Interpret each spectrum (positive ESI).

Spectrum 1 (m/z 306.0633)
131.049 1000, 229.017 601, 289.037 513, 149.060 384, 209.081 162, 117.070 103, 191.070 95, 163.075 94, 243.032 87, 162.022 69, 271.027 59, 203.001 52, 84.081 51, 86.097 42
Best ion formula, uncertain: C11H16NO7S+. Confidence 0.70. Elutes at 1.2 min.
Chance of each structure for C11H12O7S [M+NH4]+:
- O=C1CCC(Cc2ccc(O)c(OS(=O)(=O)O)c2)O1, p=0.08
- O=C1CCC(Cc2ccc(OS(=O)(=O)O)c(O)c2)O1, p=0.04
- not listed, p=0.88
Peak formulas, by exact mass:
- 289.037 C11H13O7S+ (NH3 lost)
- 271.027 C11H11O6S+ (H2O + NH3 lost)
- 243.032 C10H11O5S+ (CH5NO2 lost)
- 229.017 C9H9O5S+ (C2H7NO2 lost)
- 209.081 C11H13O4+ (H3NO3S lost)
- 203.001 C7H7O5S+
- 163.075 C10H11O2+
- 162.022 C5H8NO3S+
- 149.060 C9H9O2+
- 131.049 C9H7O+
- 117.070 C9H9+

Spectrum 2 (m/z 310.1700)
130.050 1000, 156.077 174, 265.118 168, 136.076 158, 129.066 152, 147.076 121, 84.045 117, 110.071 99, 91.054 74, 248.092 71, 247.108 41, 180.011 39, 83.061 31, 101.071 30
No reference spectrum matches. Formula: undetermined. Small ions: 136.076 C8H10NO+, 110.071 C5H8N3+, 91.054 C7H7+, 84.045 C4H6NO+. Possible markers: 136.076 (tyrosine immonium). Elutes at 1.3 min.

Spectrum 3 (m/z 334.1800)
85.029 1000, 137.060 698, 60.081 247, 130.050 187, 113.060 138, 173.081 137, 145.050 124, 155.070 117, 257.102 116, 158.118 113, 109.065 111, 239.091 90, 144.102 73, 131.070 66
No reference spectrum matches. Candidate ion formulas, none certain: C14H28N3O4S+, score 0.20. Small ions: 158.118 C8H16NO2+, 155.070 C8H11O3+, 144.102 C7H14NO2+, 131.070 C6H11O3+, 130.050 C5H8NO3+, 113.060 C6H9O2+, 109.065 C7H9O+, 85.029 C4H5O2+, 60.081 C3H10N+. Possible markers: 85.029 (the acylcarnitine marker). Elutes at 1.4 min.

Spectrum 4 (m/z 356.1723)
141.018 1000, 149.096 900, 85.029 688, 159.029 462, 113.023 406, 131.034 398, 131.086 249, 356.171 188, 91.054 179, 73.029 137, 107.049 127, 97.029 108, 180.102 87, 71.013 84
Likely formula C17H22O7 ([M+NH4]+, ion C17H26NO7+). Confidence 0.80. Elutes at 1.7 min.
Peak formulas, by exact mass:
- 356.171 precursor
- 180.102 C10H14NO2+
- 159.029 C6H7O5+
- 149.096 C10H13O+
- 141.018 C6H5O4+
- 131.086 C10H11+
- 131.034 C5H7O4+
- 113.023 C5H5O3+
- 107.049 C7H7O+
- 97.029 C5H5O2+
- 91.054 C7H7+
- 85.029 C4H5O2+
- 73.029 C3H5O2+
- 71.013 C3H3O2+

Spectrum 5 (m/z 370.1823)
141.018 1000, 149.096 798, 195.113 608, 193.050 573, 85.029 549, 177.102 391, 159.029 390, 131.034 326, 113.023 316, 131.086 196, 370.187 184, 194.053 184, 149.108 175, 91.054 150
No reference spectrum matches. Formula: undetermined. Small ions: 149.108 C9H13N2+, 149.096 C10H13O+, 131.086 C10H11+, 113.023 C5H5O3+, 91.054 C7H7+, 85.029 C4H5O2+. Possible markers: 91.054 (benzyl or tropylium). Elutes at 1.7 min.

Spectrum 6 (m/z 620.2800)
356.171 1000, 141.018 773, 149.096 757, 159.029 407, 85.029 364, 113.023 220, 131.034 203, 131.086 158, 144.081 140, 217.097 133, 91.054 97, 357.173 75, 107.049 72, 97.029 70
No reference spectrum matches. Formula: undetermined. Small ions: 149.096 C10H13O+, 144.081 C10H10N+, 131.086 C10H11+, 113.023 C5H5O3+, 107.049 C7H7O+, 97.029 C5H5O2+, 91.054 C7H7+, 85.029 C4H5O2+. Elutes at 1.7 min.

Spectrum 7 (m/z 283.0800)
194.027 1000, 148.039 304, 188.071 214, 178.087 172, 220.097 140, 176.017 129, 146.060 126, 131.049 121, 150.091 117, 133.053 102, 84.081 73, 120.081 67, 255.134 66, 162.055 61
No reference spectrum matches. Formula: undetermined. Small ions: 120.081 C8H10N+. Elutes at 1.9 min.

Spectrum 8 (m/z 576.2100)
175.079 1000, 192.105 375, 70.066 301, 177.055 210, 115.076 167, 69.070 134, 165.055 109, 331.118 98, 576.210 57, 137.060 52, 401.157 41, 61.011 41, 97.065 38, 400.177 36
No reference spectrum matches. Formula: undetermined. Small ions: 115.076 C6H11O2+, 70.066 C4H8N+, 69.070 C5H9+. Possible markers: 70.066 (proline immonium). Elutes at 1.9 min.

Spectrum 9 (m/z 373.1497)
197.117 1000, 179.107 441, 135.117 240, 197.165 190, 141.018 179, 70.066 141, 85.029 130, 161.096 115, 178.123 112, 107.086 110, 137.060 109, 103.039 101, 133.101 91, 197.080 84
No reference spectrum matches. Formula: undetermined. Losses from the precursor: C6H8O6 to 197.117. Small ions: 135.117 C10H15+, 133.101 C10H13+, 107.086 C8H11+, 103.039 C4H7O3+, 85.029 C4H5O2+. Elutes at 1.9 min.

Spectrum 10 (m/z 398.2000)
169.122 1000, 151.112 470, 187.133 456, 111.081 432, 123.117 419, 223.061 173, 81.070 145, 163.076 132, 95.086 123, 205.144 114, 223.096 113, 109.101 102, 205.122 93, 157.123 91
Best ion formula, uncertain: C16H32NO10+. Another ion of the same compound would help confirm this. Confidence 0.53. Elutes at 2.0 min.
Peak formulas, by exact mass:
- 205.144 C10H21O4+
- 205.122 C13H17O2+
- 187.133 C10H19O3+
- 169.122 C10H17O2+
- 163.076 C10H11O2+
- 157.123 C9H17O2+
- 151.112 C10H15O+
- 123.117 C9H15+
- 111.081 C7H11O+
- 109.101 C8H13+
- 95.086 C7H11+
- 81.070 C6H9+

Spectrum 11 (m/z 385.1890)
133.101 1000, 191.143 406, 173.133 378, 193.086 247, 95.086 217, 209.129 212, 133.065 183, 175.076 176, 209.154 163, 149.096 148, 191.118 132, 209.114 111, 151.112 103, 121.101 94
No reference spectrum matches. Formula: undetermined. Small ions: 173.133 C13H17+, 151.112 C10H15O+, 149.096 C10H13O+, 133.101 C10H13+, 121.101 C9H13+, 95.086 C7H11+. Elutes at 2.0 min.

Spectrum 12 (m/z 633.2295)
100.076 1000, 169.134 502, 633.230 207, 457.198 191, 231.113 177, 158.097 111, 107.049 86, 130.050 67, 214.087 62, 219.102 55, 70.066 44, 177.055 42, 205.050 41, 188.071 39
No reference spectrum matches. Candidate ion formulas, none certain: C30H37N2O13+, score 0.35. Losses from the precursor: C6H8O6 to 457.198. Small ions: 169.134 C9H17N2O+, 158.097 C11H12N+, 130.050 C5H8NO3+, 107.049 C7H7O+, 100.076 C5H10NO+. Elutes at 2.0 min.

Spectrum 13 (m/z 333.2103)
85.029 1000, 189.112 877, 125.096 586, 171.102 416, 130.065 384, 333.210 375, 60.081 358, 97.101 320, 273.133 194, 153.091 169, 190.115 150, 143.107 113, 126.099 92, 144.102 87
Tentatively the lipid CAR 9:1;O2 (C16H29NO6, [M+H]+). What was isolated is the M+1 isotope of that ion. Confidence 0.59. Elutes at 2.1 min.

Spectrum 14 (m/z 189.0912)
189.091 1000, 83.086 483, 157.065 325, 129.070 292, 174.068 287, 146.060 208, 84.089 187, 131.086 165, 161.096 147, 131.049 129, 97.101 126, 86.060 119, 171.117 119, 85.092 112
The ion is C12H13O2+. Elutes at 2.1 min.

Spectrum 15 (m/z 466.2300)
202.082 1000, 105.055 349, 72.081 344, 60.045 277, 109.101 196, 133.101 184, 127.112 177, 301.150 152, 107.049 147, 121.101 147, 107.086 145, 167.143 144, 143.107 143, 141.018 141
Best ion formula, uncertain: C21H32N5O7+. Confidence 0.58. Elutes at 2.2 min.
Chance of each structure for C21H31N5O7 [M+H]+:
- CC(C)C(N)C(=O)NC(CO)C(=O)NC(CC(N)=O)C(=O)NC(Cc1ccccc1)C(=O)O, p=0.31
- CC(C)C(NC(=O)C(CC(N)=O)NC(=O)C(N)CO)C(=O)NC(Cc1ccccc1)C(=O)O (in silico), p=0.04
- not listed, p=0.65
Peak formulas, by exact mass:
- 301.150 C12H21N4O5+
- 202.082 C7H12N3O4+
- 167.143 C11H19O+
- 143.107 C8H15O2+
- 141.018 C6H5O4+
- 133.101 C10H13+
- 127.112 C8H15O+
- 121.101 C9H13+
- 109.101 C8H13+
- 107.086 C8H11+
- 107.049 C7H7O+
- 105.055 C4H9O3+
- 72.081 C4H10N+
- 60.045 C2H6NO+

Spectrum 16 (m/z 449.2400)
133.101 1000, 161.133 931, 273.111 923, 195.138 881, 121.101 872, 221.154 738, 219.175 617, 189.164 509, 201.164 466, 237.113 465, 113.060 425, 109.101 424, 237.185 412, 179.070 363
Best ion formula, uncertain: C22H33N4O6+. The call may need more than this one scan. Confidence 0.61. Elutes at 2.2 min.
Peak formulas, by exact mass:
- 273.111 C16H17O4+
- 237.185 C15H25O2+
- 221.154 C14H21O2+
- 219.175 C15H23O+
- 201.164 C15H21+
- 195.138 C12H19O2+
- 189.164 C14H21+
- 179.070 C10H11O3+
- 161.133 C12H17+
- 133.101 C10H13+
- 121.101 C9H13+
- 113.060 C6H9O2+
- 109.101 C8H13+

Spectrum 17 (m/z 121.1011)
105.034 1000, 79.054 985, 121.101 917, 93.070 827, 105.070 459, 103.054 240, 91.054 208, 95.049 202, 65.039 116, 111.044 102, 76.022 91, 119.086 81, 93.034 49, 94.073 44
The ion is C9H13+. Confidence 1.00. Elutes at 2.2 min.
Peak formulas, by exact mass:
- 121.101 precursor
- 105.070 C8H9+ (CH4 lost)
- 93.070 C7H9+ (C2H4 lost)
- 91.054 C7H7+ (C2H6 lost)
- 79.054 C6H7+ (C3H6 lost)
- 65.039 C5H5+ (C4H8 lost)

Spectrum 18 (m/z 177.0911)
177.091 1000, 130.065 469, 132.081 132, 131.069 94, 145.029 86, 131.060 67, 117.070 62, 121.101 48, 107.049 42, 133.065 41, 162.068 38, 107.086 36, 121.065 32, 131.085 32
The ion is C11H13O2+. Elutes at 2.3 min.

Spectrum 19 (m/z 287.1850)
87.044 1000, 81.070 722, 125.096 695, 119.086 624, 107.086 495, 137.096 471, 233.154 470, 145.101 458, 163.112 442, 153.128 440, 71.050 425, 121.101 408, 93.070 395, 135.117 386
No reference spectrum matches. Formula: undetermined. Losses from the precursor: 3 H2O to 233.154. Small ions: 153.128 C10H17O+, 137.096 C9H13O+, 135.117 C10H15+, 125.096 C8H13O+, 121.101 C9H13+, 107.086 C8H11+, 93.070 C7H9+, 87.044 C4H7O2+, 81.070 C6H9+, 71.050 C4H7O+. Elutes at 2.4 min.

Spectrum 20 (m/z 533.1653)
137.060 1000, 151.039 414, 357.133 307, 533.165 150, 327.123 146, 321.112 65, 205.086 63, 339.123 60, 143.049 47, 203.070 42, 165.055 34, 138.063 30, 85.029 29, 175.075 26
Likely formula C26H28O12 ([M+H]+, ion C26H29O12+). Confidence 0.74. Elutes at 2.4 min.
Peak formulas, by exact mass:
- 533.165 precursor
- 357.133 C20H21O6+
- 339.123 C20H19O5+
- 327.123 C19H19O5+
- 321.112 C20H17O4+
- 205.086 C12H13O3+
- 203.070 C12H11O3+
- 151.039 C8H7O3+
- 143.049 C10H7O+
- 137.060 C8H9O2+

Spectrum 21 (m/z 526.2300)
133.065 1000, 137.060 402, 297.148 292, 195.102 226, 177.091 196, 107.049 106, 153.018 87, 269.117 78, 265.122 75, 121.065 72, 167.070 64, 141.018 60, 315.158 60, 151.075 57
Best ion formula, uncertain: C25H36NO11+. Confidence 0.79. Elutes at 2.4 min.
Peak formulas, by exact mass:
- 315.158 C19H23O4+
- 297.148 C19H21O3+
- 269.117 C17H17O3+
- 265.122 C18H17O2+
- 195.102 C11H15O3+
- 177.091 C11H13O2+
- 167.070 C9H11O3+
- 153.018 C7H5O4+
- 151.075 C9H11O2+
- 141.018 C6H5O4+
- 137.060 C8H9O2+
- 133.065 C9H9O+
- 121.065 C8H9O+
- 107.049 C7H7O+

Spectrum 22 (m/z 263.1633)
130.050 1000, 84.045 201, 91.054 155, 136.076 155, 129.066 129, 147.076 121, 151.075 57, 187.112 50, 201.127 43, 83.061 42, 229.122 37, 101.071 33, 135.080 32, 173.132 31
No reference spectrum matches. Formula: undetermined. Small ions: 91.054 C7H7+, 84.045 C4H6NO+. Possible markers: 91.054 (benzyl or tropylium), 84.045 (glutamate or glutamine fragment). Elutes at 2.5 min.

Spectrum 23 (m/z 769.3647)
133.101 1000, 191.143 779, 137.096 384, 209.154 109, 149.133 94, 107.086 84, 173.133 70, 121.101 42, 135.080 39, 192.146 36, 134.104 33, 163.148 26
Likely formula C19H28O8 ([2M+H]+, ion C38H57O16+). Another ion of the same compound would help confirm this. Confidence 0.79. Elutes at 2.6 min.
Peak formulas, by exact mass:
- 209.154 C13H21O2+
- 191.143 C13H19O+
- 173.133 C13H17+
- 149.133 C11H17+
- 137.096 C9H13O+
- 133.101 C10H13+
- 121.101 C9H13+
- 107.086 C8H11+

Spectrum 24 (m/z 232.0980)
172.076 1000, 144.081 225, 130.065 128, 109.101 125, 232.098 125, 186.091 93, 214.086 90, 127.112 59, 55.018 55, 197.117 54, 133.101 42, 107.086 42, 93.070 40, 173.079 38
Best ion formula, uncertain: C13H14NO3+. The call may need more than this one scan. Confidence 0.62. Elutes at 2.7 min.
Chance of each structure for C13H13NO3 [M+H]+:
- 2-(1,3,4,9-tetrahydropyrano[3,4-b]indol-1-yl)acetic acid, O=C(O)CC1OCCc2c1[nH]c1ccccc21, p=0.22
- 1,3,4,9-tetrahydropyrano[3,4-b]indol-1-yl acetate, CC(=O)OC1OCCc2c1[nH]c1ccccc21, p=0.06
- not listed, p=0.72
Peak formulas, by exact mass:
- 232.098 precursor
- 214.086 C13H12NO2+ (H2O lost)
- 186.091 C12H12NO+ (CH2O2 lost)
- 172.076 C11H10NO+ (C2H4O2 lost)
- 144.081 C10H10N+ (C3H4O3 lost)
- 133.101 C10H13+ (C3HNO3 lost)
- 130.065 C9H8N+
- 107.086 C8H11+
- 55.018 C3H3O+

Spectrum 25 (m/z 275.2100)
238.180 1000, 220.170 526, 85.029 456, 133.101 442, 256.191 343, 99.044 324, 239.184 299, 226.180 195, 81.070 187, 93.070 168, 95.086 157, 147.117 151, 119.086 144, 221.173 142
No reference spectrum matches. Formula: undetermined. Small ions: 147.117 C11H15+, 133.101 C10H13+, 119.086 C9H11+, 95.086 C7H11+, 93.070 C7H9+, 81.070 C6H9+. Elutes at 2.7 min.

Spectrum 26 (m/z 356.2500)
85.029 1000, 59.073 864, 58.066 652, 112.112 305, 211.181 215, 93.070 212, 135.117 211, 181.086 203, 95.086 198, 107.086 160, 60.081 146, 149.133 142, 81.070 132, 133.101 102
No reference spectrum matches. Formula: undetermined. Small ions: 149.133 C11H17+, 135.117 C10H15+, 133.101 C10H13+, 112.112 C7H14N+, 107.086 C8H11+, 95.086 C7H11+, 93.070 C7H9+, 85.029 C4H5O2+, 81.070 C6H9+, 60.081 C3H10N+, 58.066 C3H8N+. Possible markers: 85.029 (the acylcarnitine marker). Elutes at 2.8 min.

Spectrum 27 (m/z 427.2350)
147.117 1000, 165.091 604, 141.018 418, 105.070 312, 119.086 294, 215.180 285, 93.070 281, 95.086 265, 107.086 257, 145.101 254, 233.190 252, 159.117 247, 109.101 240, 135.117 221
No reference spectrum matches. Formula: undetermined. Small ions: 159.117 C12H15+, 147.117 C11H15+, 145.101 C11H13+, 135.117 C10H15+, 119.086 C9H11+, 109.101 C8H13+, 107.086 C8H11+, 105.070 C8H9+, 95.086 C7H11+, 93.070 C7H9+. Elutes at 2.9 min.

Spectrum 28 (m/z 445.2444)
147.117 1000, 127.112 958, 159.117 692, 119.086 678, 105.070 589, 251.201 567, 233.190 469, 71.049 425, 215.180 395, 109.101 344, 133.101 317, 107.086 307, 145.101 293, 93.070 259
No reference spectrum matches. Candidate ion formulas, none certain: C22H37O9+, score 0.33; C23H41O4S2+, score 0.09. Small ions: 159.117 C12H15+, 147.117 C11H15+, 145.101 C11H13+, 133.101 C10H13+, 127.112 C8H15O+, 119.086 C9H11+, 109.101 C8H13+, 107.086 C8H11+, 105.070 C8H9+, 93.070 C7H9+, 71.049 C4H7O+. Elutes at 2.9 min.

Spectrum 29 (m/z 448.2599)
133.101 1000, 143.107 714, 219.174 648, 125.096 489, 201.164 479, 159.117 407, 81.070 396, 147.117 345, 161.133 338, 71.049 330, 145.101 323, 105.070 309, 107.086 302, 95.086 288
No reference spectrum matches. Candidate ion formulas, none certain: C27H34N3O3+, score 0.59; C25H39NO4P+, score 0.27. Top candidate: [M+H]+ of C27H33N3O3. Under C27H34N3O3+: fragments: 219.174 C15H23O+, 201.164 C15H21+, 161.133 C12H17+, 159.117 C12H15+, 147.117 C11H15+, 145.101 C11H13+, 143.107 C8H15O2+, 133.101 C10H13+, 125.096 C8H13O+, 107.086 C8H11+, 105.070 C8H9+, 95.086 C7H11+, 81.070 C6H9+, 71.049 C4H7O+. Elutes at 3.0 min.

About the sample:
Organism: Homo sapiens
Instrument: Q Exactive
Preparation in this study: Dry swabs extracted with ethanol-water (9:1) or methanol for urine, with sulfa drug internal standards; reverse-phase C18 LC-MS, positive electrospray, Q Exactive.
Extract: methanol
Method: C18 positive ESI, Q Exactive
Clinical group: healthy
Material: urine
Data set: Amerindians UrbanizationGradient
